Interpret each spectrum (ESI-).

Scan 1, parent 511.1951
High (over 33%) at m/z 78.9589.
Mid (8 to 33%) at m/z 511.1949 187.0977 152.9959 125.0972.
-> A weak lead: PA 18:2;O4, C21H37O12P, [M-H]-.
Fragment ions: 78.9589: O3P- | 125.0972: C8H13O- | 152.9959: C3H6O5P- | 187.0977: C9H15O4- | 511.1949: C21H36O12P- (precursor)

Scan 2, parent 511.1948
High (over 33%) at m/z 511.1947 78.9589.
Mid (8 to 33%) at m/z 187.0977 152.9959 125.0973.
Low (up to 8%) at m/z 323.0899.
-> A weak lead: PA 18:2;O4, C21H37O12P, [M-H]-.
Fragment ions: 78.9589: O3P- | 125.0973: C8H13O- | 152.9959: C3H6O5P- | 187.0977: C9H15O4- | 323.0899: C12H20O8P- (loss of C9H16O4) | 511.1947: C21H36O12P- (precursor)

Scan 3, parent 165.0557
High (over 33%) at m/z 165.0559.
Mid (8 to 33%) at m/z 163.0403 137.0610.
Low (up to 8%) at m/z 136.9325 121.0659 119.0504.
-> The ion is C9H9O3-.
Fragment ions: 119.0504: C8H7O- (loss of CH2O2) | 121.0659: C8H9O- (loss of CO2) | 137.0610: C8H9O2- (loss of CO) | 165.0559: C9H9O3- (precursor)

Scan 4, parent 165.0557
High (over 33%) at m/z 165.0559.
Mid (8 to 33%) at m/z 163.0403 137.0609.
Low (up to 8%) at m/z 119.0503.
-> The ion is C9H9O3-.
Fragment ions: 119.0503: C8H7O- (loss of CH2O2) | 137.0609: C8H9O2- (loss of CO) | 165.0559: C9H9O3- (precursor)

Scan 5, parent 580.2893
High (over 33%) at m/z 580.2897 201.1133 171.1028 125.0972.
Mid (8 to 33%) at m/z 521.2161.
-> Best ion formula, uncertain: C26H47NO11P-. Likely class: Glycerophospholipids.
Fragment ions: 125.0972: C8H13O- | 171.1028: C9H15O3- | 201.1133: C10H17O4- | 521.2161: C23H38O11P- (loss of C3H9N) | 580.2897: C26H47NO11P- (precursor)

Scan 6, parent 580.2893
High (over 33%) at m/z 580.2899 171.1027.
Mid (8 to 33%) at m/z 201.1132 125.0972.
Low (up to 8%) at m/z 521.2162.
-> Best ion formula, uncertain: C26H47NO11P-. Likely class: Glycerophospholipids.
Fragment ions: 125.0972: C8H13O- | 171.1027: C9H15O3- | 201.1132: C10H17O4- | 521.2162: C23H38O11P- (loss of C3H9N) | 580.2899: C26H47NO11P- (precursor)

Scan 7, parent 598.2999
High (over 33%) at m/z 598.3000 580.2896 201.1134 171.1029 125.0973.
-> Likely formula C26H50NO12P ([M-H]-, ion C26H49NO12P-).
Ranked candidates for C26H50NO12P [M-H]-: C[N+](C)(C)CCOP(=O)([O-])OCC(COC(O)CCCCCCCC(=O)O)OC(=O)CCCCCCCC(=O)O (in silico) (0.06) | C[N+](C)(C)CCOP(=O)([O-])OCC(O)COC(=O)CCCCCCCC1OOC(CCCCCCCC(=O)O)O1 (in silico) (0.04) | C[N+](C)(C)CCOP(=O)([O-])OCC(CO)OC(=O)CCCCCCCC1OOC(CCCCCCCC(=O)O)O1 (in silico) (0.03) | none of these (0.87)
Fragment ions: 125.0973: C8H13O- | 171.1029: C9H15O3- | 201.1134: C10H17O4- | 580.2896: C26H47NO11P- (loss of H2O) | 598.3000: C26H49NO12P- (precursor)

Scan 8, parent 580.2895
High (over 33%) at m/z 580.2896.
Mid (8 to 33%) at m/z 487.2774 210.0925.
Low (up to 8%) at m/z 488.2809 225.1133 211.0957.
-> Best ion formula, uncertain: C26H47NO11P-. This scan alone may not settle the call.
Fragment ions: 210.0925: C14H12NO- | 225.1133: C12H17O4- | 580.2896: C26H47NO11P- (precursor)

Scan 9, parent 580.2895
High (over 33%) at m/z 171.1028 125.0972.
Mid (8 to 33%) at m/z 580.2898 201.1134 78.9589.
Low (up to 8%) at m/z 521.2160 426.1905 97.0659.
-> Best ion formula, uncertain: C26H47NO11P-. Likely class: Glycerophospholipids.
Fragment ions: 78.9589: O3P- | 97.0659: C6H9O- | 125.0972: C8H13O- | 171.1028: C9H15O3- | 201.1134: C10H17O4- | 426.1905: C17H33NO9P- (loss of C9H14O2) | 521.2160: C23H38O11P- (loss of C3H9N) | 580.2898: C26H47NO11P- (precursor)

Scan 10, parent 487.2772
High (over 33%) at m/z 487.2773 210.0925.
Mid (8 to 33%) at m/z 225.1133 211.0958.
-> Likely formula C22H40N4O8 ([M-H]-, ion C22H39N4O8-). This scan alone may not settle the call.
Fragment ions: 210.0925: C14H12NO- | 225.1133: C12H17O4- | 487.2773: C22H39N4O8- (precursor)

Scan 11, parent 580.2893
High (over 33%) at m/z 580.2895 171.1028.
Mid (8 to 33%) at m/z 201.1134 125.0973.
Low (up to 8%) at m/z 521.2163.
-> Best ion formula, uncertain: C26H47NO11P-. Likely class: Glycerophospholipids.
Fragment ions: 125.0973: C8H13O- | 171.1028: C9H15O3- | 201.1134: C10H17O4- | 521.2163: C23H38O11P- (loss of C3H9N) | 580.2895: C26H47NO11P- (precursor)

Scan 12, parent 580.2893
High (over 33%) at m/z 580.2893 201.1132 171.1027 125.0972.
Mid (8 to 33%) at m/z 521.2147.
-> Best ion formula, uncertain: C26H47NO11P-. Likely class: Glycerophospholipids.
Fragment ions: 125.0972: C8H13O- | 171.1027: C9H15O3- | 201.1132: C10H17O4- | 521.2147: C23H38O11P- (loss of C3H9N) | 580.2893: C26H47NO11P- (precursor)

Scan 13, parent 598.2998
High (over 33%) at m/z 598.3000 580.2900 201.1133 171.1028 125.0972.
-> Likely formula C26H50NO12P ([M-H]-, ion C26H49NO12P-).
Ranked candidates for C26H50NO12P [M-H]-: C[N+](C)(C)CCOP(=O)([O-])OCC(COC(O)CCCCCCCC(=O)O)OC(=O)CCCCCCCC(=O)O (in silico) (0.06) | C[N+](C)(C)CCOP(=O)([O-])OCC(O)COC(=O)CCCCCCCC1OOC(CCCCCCCC(=O)O)O1 (in silico) (0.04) | C[N+](C)(C)CCOP(=O)([O-])OCC(CO)OC(=O)CCCCCCCC1OOC(CCCCCCCC(=O)O)O1 (in silico) (0.03) | none of these (0.87)
Fragment ions: 125.0972: C8H13O- | 171.1028: C9H15O3- | 201.1133: C10H17O4- | 580.2900: C26H47NO11P- (loss of H2O) | 598.3000: C26H49NO12P- (precursor)

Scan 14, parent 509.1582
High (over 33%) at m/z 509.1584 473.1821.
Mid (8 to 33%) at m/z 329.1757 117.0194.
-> Best ion formula, uncertain: C25H30ClO9-.
Fragment ions: 117.0194: C4H5O4- | 329.1757: C20H25O4- (loss of C5H5ClO5) | 473.1821: C25H29O9- (loss of HCl) | 509.1584: C25H30ClO9- (precursor)

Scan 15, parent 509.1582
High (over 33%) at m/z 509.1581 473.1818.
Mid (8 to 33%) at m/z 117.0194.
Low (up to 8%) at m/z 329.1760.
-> Best ion formula, uncertain: C25H30ClO9-.
Fragment ions: 117.0194: C4H5O4- | 329.1760: C20H25O4- (loss of C5H5ClO5) | 473.1818: C25H29O9- (loss of HCl) | 509.1581: C25H30ClO9- (precursor)

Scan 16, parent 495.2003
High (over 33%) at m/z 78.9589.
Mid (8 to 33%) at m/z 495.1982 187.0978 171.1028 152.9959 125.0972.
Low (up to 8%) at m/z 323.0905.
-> A weak lead: PA 18:2;O3, C21H37O11P, [M-H]-.
Fragment ions: 78.9589: O3P- | 125.0972: C8H13O- | 152.9959: C3H6O5P- | 171.1028: C9H15O3- | 187.0978: C9H15O4- | 323.0905: C12H20O8P- (loss of C9H16O3) | 495.1982: C21H36O11P- (precursor)

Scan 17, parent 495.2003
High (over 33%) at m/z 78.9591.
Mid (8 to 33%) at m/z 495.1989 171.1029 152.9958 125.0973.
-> A weak lead: PA 18:2;O3, C21H37O11P, [M-H]-.
Fragment ions: 78.9591: O3P- | 125.0973: C8H13O- | 152.9958: C3H6O5P- | 171.1029: C9H15O3- | 495.1989: C21H36O11P- (precursor)

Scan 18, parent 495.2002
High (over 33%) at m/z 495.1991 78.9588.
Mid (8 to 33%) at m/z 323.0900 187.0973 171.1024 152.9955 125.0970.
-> A weak lead: PA 18:2;O3, C21H37O11P, [M-H]-.
Fragment ions: 78.9588: O3P- | 125.0970: C8H13O- | 152.9955: C3H6O5P- | 171.1024: C9H15O3- | 187.0973: C9H15O4- | 323.0900: C12H20O8P- (loss of C9H16O3) | 495.1991: C21H36O11P- (precursor)

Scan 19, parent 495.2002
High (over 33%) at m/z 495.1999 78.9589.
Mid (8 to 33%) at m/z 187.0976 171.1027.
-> A weak lead: PA 18:2;O3, C21H37O11P, [M-H]-. This scan alone may not settle the call.
Fragment ions: 78.9589: O3P- | 171.1027: C9H15O3- | 187.0976: C9H15O4- | 495.1999: C21H36O11P- (precursor)

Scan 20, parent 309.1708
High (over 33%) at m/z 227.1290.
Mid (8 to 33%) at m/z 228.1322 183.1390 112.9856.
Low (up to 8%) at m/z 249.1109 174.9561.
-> Best ion formula, uncertain: C17H25O5-.
Fragment ions: 183.1390: C11H19O2- (loss of C6H6O3) | 227.1290: C12H19O4- (loss of C5H6O)

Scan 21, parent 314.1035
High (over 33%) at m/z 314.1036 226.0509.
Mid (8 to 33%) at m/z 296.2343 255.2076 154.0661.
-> Best ion formula, uncertain: C17H16NO5-.
Fragment ions: 154.0661: C11H8N- (loss of C6H8O5) | 226.0509: C13H8NO3- (loss of C4H8O2) | 314.1036: C17H16NO5- (precursor)

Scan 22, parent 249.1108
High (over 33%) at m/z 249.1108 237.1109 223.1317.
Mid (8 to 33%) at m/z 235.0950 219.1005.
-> The ion is C12H18NaO4-. Likely class: Fatty Acyls. Another ion of the same compound would help confirm this.
Fragment ions: 219.1005: C11H16NaO3- (loss of CH2O) | 235.0950: C11H16NaO4- (loss of CH2) | 249.1108: C12H18NaO4- (precursor)

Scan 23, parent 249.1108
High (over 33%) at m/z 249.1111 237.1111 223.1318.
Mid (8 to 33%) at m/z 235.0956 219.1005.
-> The ion is C12H18NaO4-. Likely class: Fatty Acyls. Another ion of the same compound would help confirm this.
Fragment ions: 219.1005: C11H16NaO3- (loss of CH2O) | 235.0956: C11H16NaO4- (loss of CH2) | 249.1111: C12H18NaO4- (precursor)

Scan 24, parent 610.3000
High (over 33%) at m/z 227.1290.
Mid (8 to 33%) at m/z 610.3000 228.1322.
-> Best ion formula, uncertain: C27H49NO12P-. Likely class: Glycerophospholipids. This scan alone may not settle the call.
Fragment ions: 227.1290: C12H19O4- | 610.3000: C27H49NO12P- (precursor)

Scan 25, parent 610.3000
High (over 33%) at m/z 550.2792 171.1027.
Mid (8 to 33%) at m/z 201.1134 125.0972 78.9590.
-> Best ion formula, uncertain: C27H49NO12P-.
Fragment ions: 78.9590: O3P- | 125.0972: C8H13O- | 171.1027: C9H15O3- | 201.1134: C10H17O4- | 550.2792: C25H45NO10P- (loss of C2H4O2)
